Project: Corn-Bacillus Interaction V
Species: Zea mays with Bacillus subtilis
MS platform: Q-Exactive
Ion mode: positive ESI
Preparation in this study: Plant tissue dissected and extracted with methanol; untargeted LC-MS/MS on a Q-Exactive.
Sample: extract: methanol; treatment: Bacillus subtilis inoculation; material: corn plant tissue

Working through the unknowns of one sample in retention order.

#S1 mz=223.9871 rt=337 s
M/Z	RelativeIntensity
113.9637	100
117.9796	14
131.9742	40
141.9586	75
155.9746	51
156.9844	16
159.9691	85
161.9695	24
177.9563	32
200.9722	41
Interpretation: Likely inorganic or metal-containing ion.

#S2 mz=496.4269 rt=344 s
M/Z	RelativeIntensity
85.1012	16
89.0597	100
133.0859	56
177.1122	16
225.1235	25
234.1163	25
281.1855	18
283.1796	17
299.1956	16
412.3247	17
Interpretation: Not annotated.

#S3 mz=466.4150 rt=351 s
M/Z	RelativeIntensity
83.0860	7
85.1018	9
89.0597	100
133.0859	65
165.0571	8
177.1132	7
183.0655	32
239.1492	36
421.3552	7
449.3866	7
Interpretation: Unknown.

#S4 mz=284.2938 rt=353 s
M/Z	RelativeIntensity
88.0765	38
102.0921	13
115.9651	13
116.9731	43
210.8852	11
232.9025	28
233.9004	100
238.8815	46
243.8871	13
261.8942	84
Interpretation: Likely inorganic or metal-containing ion.

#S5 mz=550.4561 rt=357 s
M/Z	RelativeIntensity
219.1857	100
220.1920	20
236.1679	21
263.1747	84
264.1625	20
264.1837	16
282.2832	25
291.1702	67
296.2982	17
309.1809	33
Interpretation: Not annotated.

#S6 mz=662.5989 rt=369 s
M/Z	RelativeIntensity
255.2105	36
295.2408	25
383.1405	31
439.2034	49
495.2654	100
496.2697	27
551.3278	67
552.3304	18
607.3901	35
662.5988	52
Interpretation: Unknown.

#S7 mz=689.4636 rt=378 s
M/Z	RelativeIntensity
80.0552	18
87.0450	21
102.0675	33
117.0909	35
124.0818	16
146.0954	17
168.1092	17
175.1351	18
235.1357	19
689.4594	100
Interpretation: Not annotated.
